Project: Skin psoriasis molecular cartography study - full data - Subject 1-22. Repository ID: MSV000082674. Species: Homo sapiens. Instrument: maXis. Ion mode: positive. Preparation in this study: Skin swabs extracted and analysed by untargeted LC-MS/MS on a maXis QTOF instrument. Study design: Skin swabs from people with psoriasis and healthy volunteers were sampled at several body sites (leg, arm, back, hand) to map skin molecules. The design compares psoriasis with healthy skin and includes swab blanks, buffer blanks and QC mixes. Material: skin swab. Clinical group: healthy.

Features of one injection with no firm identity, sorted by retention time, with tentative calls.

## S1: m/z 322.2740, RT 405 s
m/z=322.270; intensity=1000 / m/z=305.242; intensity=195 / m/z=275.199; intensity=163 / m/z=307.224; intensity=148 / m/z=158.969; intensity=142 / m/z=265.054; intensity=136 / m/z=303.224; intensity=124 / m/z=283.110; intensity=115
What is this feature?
Ion formula probably C18H37NNaO2+. Another ion of the same compound would help confirm this.

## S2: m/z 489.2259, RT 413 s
m/z=105.070; intensity=1000; assignment=C8H9+ / m/z=489.230; intensity=238; assignment=C30H33O6+ (precursor) / m/z=487.355; intensity=215 / m/z=249.112; intensity=152; assignment=C14H17O4+ / m/z=106.073; intensity=141 / m/z=369.181; intensity=137 / m/z=250.113; intensity=109 / m/z=119.047; intensity=66 / m/z=161.093; intensity=50 / m/z=233.119; intensity=50 / m/z=155.083; intensity=48 / m/z=425.148; intensity=45 / m/z=455.021; intensity=43 / m/z=81.036; intensity=43 / m/z=187.105; intensity=43 / m/z=103.055; intensity=41; assignment=C8H7+ / m/z=311.157; intensity=38 / m/z=251.119; intensity=37 / m/z=164.077; intensity=36 / m/z=157.047; intensity=34 / m/z=470.262; intensity=34 / m/z=203.109; intensity=33 / m/z=341.177; intensity=32 / m/z=391.343; intensity=31 / m/z=473.355; intensity=31 / m/z=157.096; intensity=28 / m/z=213.151; intensity=28 / m/z=384.151; intensity=28 / m/z=370.167; intensity=26 / m/z=453.273; intensity=26 / m/z=293.104; intensity=25 / m/z=371.257; intensity=20 / m/z=369.420; intensity=15 / m/z=487.479; intensity=12 / m/z=113.054; intensity=11
Which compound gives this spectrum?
Ion formula probably C30H33O6+. Another ion of the same compound would help confirm this.

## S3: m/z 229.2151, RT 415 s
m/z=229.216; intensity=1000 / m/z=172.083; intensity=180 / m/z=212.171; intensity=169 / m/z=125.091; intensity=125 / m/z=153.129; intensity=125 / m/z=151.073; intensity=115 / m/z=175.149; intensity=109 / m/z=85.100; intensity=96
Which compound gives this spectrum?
Ion formula C14H29O2+; adduct and structure open. A better scan would help confirm this.

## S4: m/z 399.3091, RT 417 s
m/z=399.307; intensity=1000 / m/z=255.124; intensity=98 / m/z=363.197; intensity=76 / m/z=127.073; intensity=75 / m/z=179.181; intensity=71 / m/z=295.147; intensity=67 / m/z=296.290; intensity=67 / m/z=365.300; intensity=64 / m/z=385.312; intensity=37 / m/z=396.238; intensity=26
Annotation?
Ion formula probably C21H44NaO5+. Another ion of the same compound would help confirm this.

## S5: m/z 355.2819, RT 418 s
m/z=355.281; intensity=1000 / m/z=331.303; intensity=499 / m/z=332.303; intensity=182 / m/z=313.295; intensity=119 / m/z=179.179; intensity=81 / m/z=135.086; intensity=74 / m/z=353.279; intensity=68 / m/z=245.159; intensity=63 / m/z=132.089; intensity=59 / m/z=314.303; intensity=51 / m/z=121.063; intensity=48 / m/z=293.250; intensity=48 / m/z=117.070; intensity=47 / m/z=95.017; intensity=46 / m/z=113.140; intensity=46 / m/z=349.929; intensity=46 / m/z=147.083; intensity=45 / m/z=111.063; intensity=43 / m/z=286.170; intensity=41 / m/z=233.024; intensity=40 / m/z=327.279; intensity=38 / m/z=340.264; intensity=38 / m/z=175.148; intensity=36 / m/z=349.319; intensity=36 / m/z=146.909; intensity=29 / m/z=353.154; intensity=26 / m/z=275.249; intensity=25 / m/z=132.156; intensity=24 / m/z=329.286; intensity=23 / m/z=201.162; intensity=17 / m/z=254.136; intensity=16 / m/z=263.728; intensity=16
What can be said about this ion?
Ion formula probably C21H39O4+. A better scan would help confirm this.

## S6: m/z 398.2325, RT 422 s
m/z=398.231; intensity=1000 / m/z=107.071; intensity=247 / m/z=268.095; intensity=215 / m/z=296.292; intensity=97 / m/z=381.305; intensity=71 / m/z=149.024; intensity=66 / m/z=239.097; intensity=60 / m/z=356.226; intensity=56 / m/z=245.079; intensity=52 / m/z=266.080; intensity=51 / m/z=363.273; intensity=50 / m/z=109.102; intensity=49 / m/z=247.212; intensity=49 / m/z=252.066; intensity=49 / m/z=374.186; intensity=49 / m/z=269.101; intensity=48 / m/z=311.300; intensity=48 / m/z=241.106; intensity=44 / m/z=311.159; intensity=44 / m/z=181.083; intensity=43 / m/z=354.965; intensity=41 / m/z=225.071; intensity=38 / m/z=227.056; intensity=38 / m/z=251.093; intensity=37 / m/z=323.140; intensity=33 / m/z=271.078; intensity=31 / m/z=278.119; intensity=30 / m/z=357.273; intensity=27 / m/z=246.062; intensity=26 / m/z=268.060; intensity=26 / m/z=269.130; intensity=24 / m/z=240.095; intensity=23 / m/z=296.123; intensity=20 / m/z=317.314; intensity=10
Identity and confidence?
Likely Diethylamino hydroxybenzoyl hexyl benzoate, CCCCCCOC(=O)c1ccccc1C(=O)c1ccc(N(CC)CC)cc1O or a close isomer (C24H31NO4, [M+H]+).

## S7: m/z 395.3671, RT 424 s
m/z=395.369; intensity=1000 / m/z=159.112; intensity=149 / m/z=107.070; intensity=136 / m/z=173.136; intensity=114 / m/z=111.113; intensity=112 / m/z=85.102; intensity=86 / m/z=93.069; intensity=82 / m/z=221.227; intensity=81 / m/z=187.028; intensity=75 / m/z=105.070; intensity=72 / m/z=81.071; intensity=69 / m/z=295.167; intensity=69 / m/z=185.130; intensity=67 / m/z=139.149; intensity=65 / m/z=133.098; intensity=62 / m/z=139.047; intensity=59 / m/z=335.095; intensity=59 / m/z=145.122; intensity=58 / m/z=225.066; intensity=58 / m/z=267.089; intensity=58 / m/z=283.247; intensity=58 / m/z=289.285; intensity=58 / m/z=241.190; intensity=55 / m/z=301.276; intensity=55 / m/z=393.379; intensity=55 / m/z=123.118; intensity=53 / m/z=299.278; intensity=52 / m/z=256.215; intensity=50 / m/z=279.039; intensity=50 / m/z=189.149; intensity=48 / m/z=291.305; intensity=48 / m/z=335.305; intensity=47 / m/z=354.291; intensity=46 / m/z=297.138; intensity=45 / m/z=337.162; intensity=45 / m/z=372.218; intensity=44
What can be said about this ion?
Ion formula C29H47+; adduct and structure open. A better scan would help confirm this.

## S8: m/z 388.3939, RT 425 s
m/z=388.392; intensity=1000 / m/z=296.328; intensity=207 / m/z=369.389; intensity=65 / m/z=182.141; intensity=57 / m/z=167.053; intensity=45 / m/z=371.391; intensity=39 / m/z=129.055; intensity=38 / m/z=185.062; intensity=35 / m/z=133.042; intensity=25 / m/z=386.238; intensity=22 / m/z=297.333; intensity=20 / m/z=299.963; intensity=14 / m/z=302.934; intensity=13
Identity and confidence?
Ion formula C27H50N+; adduct and structure open.

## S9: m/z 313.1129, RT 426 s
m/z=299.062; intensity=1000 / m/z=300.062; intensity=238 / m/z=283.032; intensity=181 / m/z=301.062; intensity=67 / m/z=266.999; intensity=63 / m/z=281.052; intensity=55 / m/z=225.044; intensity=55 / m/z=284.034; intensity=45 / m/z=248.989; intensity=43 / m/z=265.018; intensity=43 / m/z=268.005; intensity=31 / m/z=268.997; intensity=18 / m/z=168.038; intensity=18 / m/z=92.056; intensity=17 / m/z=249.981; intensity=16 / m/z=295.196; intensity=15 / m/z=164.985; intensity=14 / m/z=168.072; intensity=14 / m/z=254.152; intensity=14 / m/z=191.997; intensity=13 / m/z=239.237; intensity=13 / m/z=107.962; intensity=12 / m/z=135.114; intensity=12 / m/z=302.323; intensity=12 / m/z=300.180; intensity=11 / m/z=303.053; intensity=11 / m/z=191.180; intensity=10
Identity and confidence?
Likely siloxane background ion.

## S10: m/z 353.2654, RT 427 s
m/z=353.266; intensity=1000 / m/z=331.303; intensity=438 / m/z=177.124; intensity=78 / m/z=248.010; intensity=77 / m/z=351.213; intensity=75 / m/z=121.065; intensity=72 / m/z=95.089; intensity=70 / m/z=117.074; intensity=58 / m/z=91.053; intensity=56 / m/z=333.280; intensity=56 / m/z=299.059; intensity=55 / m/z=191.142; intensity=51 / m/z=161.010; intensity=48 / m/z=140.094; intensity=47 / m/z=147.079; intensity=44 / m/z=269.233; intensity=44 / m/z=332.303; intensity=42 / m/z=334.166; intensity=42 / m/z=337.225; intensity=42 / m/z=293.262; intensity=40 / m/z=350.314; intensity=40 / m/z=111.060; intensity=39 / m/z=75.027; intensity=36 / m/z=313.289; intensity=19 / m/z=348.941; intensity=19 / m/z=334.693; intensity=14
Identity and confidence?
Ion formula C19H38NaO4+; adduct and structure open. Another ion of the same compound would help confirm this.

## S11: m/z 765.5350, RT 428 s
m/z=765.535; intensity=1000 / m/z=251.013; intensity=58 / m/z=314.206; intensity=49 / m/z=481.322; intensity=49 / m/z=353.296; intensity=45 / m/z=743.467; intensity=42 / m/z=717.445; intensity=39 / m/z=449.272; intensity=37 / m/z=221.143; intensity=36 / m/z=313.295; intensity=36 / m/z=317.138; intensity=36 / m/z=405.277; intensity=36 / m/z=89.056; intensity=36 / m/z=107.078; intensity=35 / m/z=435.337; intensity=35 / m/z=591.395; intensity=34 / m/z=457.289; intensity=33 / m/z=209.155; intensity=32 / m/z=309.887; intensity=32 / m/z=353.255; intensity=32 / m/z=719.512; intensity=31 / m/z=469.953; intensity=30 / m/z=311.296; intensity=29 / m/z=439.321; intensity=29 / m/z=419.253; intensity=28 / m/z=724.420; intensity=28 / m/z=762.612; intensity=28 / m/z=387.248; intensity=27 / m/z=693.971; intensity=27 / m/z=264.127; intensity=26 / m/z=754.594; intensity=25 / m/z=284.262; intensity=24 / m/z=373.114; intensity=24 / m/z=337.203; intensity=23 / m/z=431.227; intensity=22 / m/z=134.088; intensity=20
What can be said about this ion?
Ion formula probably C38H78NaO13+. Another ion of the same compound would help confirm this.

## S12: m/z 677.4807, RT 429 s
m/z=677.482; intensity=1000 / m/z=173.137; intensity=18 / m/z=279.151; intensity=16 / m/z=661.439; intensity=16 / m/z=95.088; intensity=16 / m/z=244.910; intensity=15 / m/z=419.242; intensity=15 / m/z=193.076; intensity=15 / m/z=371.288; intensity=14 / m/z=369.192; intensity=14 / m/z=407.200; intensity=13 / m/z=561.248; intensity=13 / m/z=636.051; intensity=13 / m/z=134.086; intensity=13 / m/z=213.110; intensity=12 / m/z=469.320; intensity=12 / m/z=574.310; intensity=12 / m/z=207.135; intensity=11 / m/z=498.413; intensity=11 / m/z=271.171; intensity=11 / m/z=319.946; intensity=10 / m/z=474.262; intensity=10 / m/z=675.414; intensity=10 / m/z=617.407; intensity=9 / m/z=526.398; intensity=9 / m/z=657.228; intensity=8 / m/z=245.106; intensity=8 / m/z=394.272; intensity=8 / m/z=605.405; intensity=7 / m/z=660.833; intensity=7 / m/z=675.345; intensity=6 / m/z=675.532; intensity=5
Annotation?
Ion formula probably C34H70NaO11+. Another ion of the same compound would help confirm this.

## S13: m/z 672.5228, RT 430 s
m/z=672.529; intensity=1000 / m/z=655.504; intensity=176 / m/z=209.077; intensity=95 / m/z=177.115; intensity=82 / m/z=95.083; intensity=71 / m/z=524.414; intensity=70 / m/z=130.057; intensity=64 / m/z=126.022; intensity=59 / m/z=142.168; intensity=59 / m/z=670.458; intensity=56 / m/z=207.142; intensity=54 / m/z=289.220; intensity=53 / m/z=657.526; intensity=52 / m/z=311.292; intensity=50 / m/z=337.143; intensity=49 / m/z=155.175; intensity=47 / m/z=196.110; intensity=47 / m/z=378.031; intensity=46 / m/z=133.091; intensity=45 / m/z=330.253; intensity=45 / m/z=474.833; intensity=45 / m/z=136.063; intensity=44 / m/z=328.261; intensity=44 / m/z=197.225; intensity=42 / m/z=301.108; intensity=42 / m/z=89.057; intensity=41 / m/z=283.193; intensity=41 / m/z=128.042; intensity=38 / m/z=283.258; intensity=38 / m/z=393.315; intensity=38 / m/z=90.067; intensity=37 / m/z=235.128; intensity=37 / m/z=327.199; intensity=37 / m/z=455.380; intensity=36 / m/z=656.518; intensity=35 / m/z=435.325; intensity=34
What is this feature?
Ion formula probably C34H74NO11+. A better scan would help confirm this.

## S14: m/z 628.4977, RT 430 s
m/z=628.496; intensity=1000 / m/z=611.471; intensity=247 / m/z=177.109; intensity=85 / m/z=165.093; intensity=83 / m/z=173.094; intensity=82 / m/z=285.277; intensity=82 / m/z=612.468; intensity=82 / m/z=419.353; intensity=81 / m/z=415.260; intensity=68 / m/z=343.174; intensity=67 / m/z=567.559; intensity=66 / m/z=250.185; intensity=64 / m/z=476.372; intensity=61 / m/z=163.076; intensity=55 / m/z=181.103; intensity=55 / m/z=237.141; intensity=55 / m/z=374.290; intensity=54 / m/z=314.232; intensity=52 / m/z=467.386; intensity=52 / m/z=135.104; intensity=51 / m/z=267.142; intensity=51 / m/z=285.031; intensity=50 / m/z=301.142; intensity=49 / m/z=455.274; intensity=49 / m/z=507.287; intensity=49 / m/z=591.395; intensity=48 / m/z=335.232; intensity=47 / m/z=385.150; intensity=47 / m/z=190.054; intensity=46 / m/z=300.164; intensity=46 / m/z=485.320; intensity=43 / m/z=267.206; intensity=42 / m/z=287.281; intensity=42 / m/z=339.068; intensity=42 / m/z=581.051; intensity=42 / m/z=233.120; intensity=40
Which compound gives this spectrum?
Ion formula C32H70NO10+; adduct and structure open. A better scan would help confirm this.

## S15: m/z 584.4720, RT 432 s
m/z=584.472; intensity=1000; assignment=C30H66NO9+ (precursor) / m/z=567.450; intensity=223; assignment=C30H63O9+ (loss of NH3) / m/z=568.447; intensity=136 / m/z=133.085; intensity=131; assignment=C6H13O3+ / m/z=177.111; intensity=69; assignment=C8H17O4+ / m/z=371.227; intensity=68; assignment=C16H35O9+ / m/z=89.060; intensity=50; assignment=C4H9O2+ / m/z=569.449; intensity=41 / m/z=285.277; intensity=40; assignment=C18H37O2+ / m/z=286.289; intensity=28 / m/z=127.156; intensity=27 / m/z=197.221; intensity=26 / m/z=311.292; intensity=25; assignment=C20H39O2+ / m/z=261.120; intensity=23 / m/z=134.090; intensity=22 / m/z=135.087; intensity=21 / m/z=195.145; intensity=19 / m/z=99.117; intensity=19; assignment=C7H15+ / m/z=373.334; intensity=18 / m/z=265.177; intensity=17 / m/z=330.297; intensity=17 / m/z=249.217; intensity=17 / m/z=131.069; intensity=16 / m/z=255.118; intensity=16 / m/z=268.273; intensity=16 / m/z=329.300; intensity=16 / m/z=438.977; intensity=15 / m/z=241.249; intensity=15 / m/z=273.145; intensity=15 / m/z=310.200; intensity=15; assignment=C17H28NO4+ / m/z=169.034; intensity=15; assignment=C4H9O7+ / m/z=523.414; intensity=15 / m/z=266.184; intensity=14 / m/z=151.093; intensity=14 / m/z=582.423; intensity=14 / m/z=273.255; intensity=13; assignment=C20H33+
What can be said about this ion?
Ion C30H66NO9+, likely [M+NH4]+ of C30H62O9; structure open. Likely class: Organooxygen compounds.
Candidates for C30H62O9 [M+NH4]+, with the chance of each: CCCCCCCCCCCCCCOCCOCCOCCOCCOCCOCCOCCOCCO (51%); none of these (49%)

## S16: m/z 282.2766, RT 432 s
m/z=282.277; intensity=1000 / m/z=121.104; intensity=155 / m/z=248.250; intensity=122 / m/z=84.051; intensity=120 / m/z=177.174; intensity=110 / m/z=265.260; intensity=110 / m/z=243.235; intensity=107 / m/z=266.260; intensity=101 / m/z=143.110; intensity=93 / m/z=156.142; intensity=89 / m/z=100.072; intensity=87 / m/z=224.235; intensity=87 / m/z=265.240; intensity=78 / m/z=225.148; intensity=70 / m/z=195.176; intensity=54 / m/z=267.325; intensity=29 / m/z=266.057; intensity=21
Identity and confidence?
Ion formula probably C18H36NO+. A better scan would help confirm this.
